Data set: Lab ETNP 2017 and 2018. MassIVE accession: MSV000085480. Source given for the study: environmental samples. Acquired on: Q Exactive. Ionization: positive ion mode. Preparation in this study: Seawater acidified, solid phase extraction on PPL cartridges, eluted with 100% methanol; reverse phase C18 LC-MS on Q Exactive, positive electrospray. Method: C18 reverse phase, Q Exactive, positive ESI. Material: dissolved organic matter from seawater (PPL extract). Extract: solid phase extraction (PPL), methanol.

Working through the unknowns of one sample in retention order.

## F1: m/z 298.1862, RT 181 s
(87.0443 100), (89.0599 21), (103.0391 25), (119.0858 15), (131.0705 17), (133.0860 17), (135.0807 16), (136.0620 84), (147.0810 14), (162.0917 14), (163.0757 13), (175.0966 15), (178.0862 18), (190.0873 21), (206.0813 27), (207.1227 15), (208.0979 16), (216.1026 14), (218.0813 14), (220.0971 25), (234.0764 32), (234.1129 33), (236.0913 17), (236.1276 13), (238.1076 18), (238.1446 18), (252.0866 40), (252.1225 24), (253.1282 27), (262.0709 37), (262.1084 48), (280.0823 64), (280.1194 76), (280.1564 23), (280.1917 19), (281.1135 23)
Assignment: Ion formula C12H28NO7+; adduct and structure open. This scan alone may not settle the call.

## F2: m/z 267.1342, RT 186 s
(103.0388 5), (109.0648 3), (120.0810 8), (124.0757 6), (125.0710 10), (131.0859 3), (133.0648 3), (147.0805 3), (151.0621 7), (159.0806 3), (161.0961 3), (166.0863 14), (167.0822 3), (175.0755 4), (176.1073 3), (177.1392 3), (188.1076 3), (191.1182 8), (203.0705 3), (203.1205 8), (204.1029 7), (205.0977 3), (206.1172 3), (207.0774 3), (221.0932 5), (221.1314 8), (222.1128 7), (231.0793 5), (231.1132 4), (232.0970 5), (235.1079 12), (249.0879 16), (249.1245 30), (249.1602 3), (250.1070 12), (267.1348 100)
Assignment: Likely formula C13H18N2O4 ([M+H]+, ion C13H19N2O4+). Estimated probability 0.86.
Peak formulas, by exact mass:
m/z 103.0388 C4H7O3+
m/z 109.0648 C7H9O+
m/z 120.0810 C8H10N+
m/z 124.0757 C7H10NO+
m/z 125.0710 C6H9N2O+
m/z 131.0859 C10H11+
m/z 133.0648 C9H9O+
m/z 147.0805 C10H11O+
m/z 151.0621 C8H9NO2+•
m/z 159.0806 C11H11O+
m/z 161.0961 C11H13O+
m/z 166.0863 C9H12NO2+
m/z 167.0822 C8H11N2O2+
m/z 175.0755 C11H11O2+ loss of C2H8N2O2
m/z 176.1073 C11H14NO+ loss of C2H5NO3
m/z 177.1392 C11H17N2+ loss of C2H2O4
m/z 188.1076 C12H14NO+ loss of CH5NO3
m/z 191.1182 C11H15N2O+ loss of C2H4O3
m/z 203.0705 C12H11O3+ loss of CH8N2O
m/z 204.1029 C12H14NO2+ loss of CH5NO2
m/z 205.0977 C11H13N2O2+ loss of C2H6O2
m/z 206.1172 C12H16NO2+ loss of CH3NO2
m/z 207.0774 C10H11N2O3+ loss of C3H8O
m/z 221.0932 C11H13N2O3+ loss of C2H6O
m/z 222.1128 C12H16NO3+ loss of CH3NO
m/z 231.1132 C13H15N2O2+ loss of 2 H2O
m/z 232.0970 C13H14NO3+ loss of H2O + NH3
m/z 235.1079 C12H15N2O3+ loss of CH4O
m/z 249.1245 C13H17N2O3+ loss of H2O
m/z 250.1070 C13H16NO4+ loss of NH3
m/z 267.1348 C13H19N2O4+ precursor

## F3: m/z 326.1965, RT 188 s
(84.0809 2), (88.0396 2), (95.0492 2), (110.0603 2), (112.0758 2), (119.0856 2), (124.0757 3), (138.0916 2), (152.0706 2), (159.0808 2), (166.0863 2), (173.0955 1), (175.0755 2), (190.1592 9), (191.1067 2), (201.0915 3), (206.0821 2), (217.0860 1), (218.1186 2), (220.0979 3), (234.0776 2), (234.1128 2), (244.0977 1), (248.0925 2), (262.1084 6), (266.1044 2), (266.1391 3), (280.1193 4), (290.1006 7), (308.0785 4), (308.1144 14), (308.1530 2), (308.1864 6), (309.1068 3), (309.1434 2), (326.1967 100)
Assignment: Probably not a sample metabolite as such: calcium adduct ion, CaC11H32N3O5+. Estimated probability 0.65.

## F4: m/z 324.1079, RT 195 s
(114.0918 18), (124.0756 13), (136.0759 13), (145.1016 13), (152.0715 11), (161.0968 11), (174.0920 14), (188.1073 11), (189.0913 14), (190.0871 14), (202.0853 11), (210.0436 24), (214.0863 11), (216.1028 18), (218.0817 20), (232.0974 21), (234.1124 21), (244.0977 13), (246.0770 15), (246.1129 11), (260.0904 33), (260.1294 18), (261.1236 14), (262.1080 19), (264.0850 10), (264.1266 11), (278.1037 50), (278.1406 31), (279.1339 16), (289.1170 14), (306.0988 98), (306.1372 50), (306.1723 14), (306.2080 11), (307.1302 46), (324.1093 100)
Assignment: Ion formula C15H18NO7+; adduct and structure open.

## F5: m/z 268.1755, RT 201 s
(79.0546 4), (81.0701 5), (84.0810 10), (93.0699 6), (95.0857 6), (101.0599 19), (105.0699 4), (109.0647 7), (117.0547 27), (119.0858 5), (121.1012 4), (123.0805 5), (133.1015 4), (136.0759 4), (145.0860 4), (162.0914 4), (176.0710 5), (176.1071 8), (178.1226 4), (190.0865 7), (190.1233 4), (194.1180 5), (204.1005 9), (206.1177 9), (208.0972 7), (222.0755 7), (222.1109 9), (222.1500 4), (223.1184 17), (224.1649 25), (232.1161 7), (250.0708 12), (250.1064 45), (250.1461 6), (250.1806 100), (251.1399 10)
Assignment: Ion formula C11H26NO6+; adduct and structure open. This scan alone may not settle the call.

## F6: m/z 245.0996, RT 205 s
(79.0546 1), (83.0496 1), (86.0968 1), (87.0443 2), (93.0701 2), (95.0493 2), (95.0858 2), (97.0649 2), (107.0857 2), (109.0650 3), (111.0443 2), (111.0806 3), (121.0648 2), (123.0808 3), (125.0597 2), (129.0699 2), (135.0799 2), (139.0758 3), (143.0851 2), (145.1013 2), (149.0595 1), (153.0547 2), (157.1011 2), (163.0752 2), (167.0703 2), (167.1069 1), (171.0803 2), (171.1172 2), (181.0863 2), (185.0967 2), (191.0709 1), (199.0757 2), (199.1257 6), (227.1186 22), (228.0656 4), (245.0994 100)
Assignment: Ion formula C9H18NaO6+; adduct and structure open. This ion alone may not settle the call.

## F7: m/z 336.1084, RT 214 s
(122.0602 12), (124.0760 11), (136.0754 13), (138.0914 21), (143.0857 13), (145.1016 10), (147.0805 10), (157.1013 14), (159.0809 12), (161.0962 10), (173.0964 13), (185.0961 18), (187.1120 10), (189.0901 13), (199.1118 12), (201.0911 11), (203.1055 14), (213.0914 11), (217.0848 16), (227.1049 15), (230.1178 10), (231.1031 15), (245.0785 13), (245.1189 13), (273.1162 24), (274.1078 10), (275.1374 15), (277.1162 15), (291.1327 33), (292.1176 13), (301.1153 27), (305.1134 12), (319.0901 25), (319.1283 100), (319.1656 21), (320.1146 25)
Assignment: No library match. Formula: undetermined. Precursor loses CO2 to 292.1176. Small ions: 145.1016 C11H13+, 143.0857 C11H11+, 138.0914 C8H12NO+, 136.0754 C8H10NO+, 124.0760 C7H10NO+, 122.0602 C7H8NO+.

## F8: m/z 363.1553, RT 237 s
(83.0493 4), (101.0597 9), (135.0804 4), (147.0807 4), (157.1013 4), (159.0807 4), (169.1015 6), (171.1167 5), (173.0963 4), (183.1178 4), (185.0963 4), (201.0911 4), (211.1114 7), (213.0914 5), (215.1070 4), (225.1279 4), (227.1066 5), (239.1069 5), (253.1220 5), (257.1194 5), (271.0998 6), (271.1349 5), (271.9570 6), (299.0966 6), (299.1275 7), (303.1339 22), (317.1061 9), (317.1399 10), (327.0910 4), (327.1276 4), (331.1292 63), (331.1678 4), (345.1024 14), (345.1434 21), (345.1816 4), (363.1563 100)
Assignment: Best ion formula, uncertain: C18H23N2O6+. Estimated probability 0.67.
Peak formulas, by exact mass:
m/z 83.0493 C5H7O+
m/z 101.0597 C5H9O2+
m/z 135.0804 C9H11O+
m/z 147.0807 C10H11O+
m/z 157.1013 C12H13+
m/z 159.0807 C11H11O+
m/z 169.1015 C13H13+
m/z 171.1167 C13H15+
m/z 173.0963 C12H13O+
m/z 183.1178 C14H15+
m/z 185.0963 C13H13O+
m/z 201.0911 C13H13O2+
m/z 211.1114 C15H15O+
m/z 213.0914 C14H13O2+
m/z 215.1070 C14H15O2+
m/z 225.1279 C16H17O+
m/z 227.1066 C15H15O2+
m/z 239.1069 C16H15O2+
m/z 253.1220 C17H17O2+
m/z 303.1339 C16H19N2O4+ loss of C2H4O2
m/z 331.1292 C17H19N2O5+ loss of CH4O
m/z 363.1563 C18H23N2O6+ precursor

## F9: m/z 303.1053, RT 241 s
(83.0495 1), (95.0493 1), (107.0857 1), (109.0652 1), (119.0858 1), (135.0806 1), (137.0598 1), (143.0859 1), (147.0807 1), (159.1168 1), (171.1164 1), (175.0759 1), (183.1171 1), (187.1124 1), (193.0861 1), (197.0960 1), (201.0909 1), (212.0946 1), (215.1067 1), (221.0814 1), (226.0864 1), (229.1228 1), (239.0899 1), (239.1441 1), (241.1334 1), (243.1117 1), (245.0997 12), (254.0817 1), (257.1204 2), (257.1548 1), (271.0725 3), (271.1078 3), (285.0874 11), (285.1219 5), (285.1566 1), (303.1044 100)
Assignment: Likely formula C11H20O8 ([M+Na]+, ion C11H20NaO8+).

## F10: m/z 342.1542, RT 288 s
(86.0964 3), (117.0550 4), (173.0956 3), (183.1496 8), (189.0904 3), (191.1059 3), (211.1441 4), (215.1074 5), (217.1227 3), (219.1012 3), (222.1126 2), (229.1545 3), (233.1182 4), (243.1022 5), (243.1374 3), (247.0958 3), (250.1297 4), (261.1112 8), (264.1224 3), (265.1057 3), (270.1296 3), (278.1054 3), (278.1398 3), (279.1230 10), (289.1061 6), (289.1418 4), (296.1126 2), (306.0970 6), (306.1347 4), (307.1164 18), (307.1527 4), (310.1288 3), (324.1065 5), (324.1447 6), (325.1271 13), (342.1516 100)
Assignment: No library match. Formula: undetermined. Precursor loses NH3 to 325.1271, H2O to 324.1447, CH4O to 310.1288, H2O + NH3 to 307.1164. Small ions: 117.0550 C5H9O3+, 86.0964 C5H12N+. Often a marker: 86.0964 (leucine or isoleucine immonium); isomers are possible.

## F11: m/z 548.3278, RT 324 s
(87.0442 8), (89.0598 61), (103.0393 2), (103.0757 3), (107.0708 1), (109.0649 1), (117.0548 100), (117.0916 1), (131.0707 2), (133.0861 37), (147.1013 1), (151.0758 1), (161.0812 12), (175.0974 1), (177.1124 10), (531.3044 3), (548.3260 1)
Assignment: [M+NH4]+ of C23H46O13, probably COC(=O)COCCOCCOCCOCCOCCOCCOCCOCCOCCOCCO. Estimated probability 0.73.
Ranked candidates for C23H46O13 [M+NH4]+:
COC(=O)COCCOCCOCCOCCOCCOCCOCCOCCOCCOCCO (73%)
O=C(O)CCOCCOCCOCCOCCOCCOCCOCCOCCOCCOCCO (4%)
none of these (23%)
Peak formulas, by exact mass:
m/z 87.0442 C4H7O2+
m/z 89.0598 C4H9O2+ (piece *CCOCCO)
m/z 117.0548 C5H9O3+
m/z 133.0861 C6H13O3+ (piece *CCOCCOCCO)
m/z 161.0812 C7H13O4+
m/z 177.1124 C8H17O4+ (piece *CCOCCOCCOCCO)
m/z 548.3260 C23H50NO13+ precursor

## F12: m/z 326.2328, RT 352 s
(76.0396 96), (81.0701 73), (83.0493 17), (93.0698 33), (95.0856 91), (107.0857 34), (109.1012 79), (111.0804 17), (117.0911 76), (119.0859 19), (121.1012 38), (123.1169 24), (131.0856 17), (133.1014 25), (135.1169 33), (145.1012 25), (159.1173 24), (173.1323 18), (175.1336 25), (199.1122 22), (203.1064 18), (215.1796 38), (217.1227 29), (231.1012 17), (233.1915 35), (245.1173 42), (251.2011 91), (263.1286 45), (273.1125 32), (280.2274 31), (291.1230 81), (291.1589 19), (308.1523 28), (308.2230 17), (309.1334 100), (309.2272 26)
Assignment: Ion formula C18H32NO4+; adduct and structure open. Estimated probability 0.99.
Peak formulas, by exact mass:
m/z 76.0396 C2H6NO2+
m/z 81.0701 C6H9+
m/z 83.0493 C5H7O+
m/z 93.0698 C7H9+
m/z 95.0856 C7H11+
m/z 107.0857 C8H11+
m/z 109.1012 C8H13+
m/z 111.0804 C7H11O+
m/z 117.0911 C6H13O2+
m/z 119.0859 C9H11+
m/z 121.1012 C9H13+
m/z 123.1169 C9H15+
m/z 131.0856 C10H11+
m/z 133.1014 C10H13+
m/z 135.1169 C10H15+
m/z 145.1012 C11H13+
m/z 159.1173 C12H15+
m/z 173.1323 C13H17+
m/z 175.1336 C9H19O3+
m/z 215.1796 C16H23+
m/z 251.2011 C16H27O2+ loss of C2H5NO2
m/z 280.2274 C17H30NO2+ loss of CH2O2
m/z 308.2230 C18H30NO3+ loss of H2O

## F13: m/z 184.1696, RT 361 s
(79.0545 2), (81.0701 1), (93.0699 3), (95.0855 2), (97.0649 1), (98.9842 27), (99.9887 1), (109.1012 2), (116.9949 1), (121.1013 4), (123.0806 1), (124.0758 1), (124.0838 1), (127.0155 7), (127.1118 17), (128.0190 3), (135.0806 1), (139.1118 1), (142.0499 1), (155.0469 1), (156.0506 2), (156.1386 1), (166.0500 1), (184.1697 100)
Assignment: Best ion formula, uncertain: C11H22NO+.

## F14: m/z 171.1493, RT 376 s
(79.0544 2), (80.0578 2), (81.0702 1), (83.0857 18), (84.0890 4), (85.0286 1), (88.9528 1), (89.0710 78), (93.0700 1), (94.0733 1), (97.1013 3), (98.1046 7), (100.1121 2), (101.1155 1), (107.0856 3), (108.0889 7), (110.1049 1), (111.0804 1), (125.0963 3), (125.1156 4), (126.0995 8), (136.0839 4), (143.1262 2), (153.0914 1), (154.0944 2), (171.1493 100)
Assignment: Likely formula C9H18N2O ([M+H]+, ion C9H19N2O+). Estimated probability 0.88.
Ranked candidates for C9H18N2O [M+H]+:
2-amino-N-cyclohexylpropanamide, CC(N)C(=O)NC1CCCCC1 (7%)
2-(methylamino)-N-(1-methylcyclopentyl)acetamide, CNCC(=O)NC1(C)CCCC1 (4%)
1-Cyclohexyl-3-ethylurea, CCNC(=O)NC1CCCCC1 (4%)
none of these (85%)
Peak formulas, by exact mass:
m/z 83.0857 C6H11+ loss of C3H8N2O
m/z 89.0710 C3H9N2O+ loss of C6H10
m/z 97.1013 C7H13+ loss of C2H6N2O
m/z 125.0963 C8H13O+ loss of CH6N2
m/z 171.1493 C9H19N2O+ precursor

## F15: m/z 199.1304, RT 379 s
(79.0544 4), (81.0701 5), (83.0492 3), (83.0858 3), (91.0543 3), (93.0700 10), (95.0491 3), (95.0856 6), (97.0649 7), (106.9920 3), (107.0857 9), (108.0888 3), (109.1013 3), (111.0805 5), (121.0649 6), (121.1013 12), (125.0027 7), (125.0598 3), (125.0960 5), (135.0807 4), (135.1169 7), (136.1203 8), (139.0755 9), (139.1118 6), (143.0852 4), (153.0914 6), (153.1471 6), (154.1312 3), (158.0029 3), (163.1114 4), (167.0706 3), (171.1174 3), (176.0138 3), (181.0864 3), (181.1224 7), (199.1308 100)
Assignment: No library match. Formula: undetermined. Small ions: 153.0914 C9H13O2+, 139.0755 C8H11O2+, 125.0960 C8H13O+, 125.0598 C7H9O2+.

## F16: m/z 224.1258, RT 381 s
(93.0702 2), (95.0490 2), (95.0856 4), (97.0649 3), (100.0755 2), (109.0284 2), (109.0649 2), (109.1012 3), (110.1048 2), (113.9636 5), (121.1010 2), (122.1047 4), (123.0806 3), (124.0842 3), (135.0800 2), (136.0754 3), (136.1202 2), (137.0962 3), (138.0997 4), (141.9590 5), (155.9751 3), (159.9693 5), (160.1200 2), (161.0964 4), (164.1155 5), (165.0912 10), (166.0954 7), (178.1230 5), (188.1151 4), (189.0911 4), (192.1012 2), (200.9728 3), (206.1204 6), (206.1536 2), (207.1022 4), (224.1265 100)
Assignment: Ion formula C10H19NNaO3+; adduct and structure open. This ion alone may not settle the call.
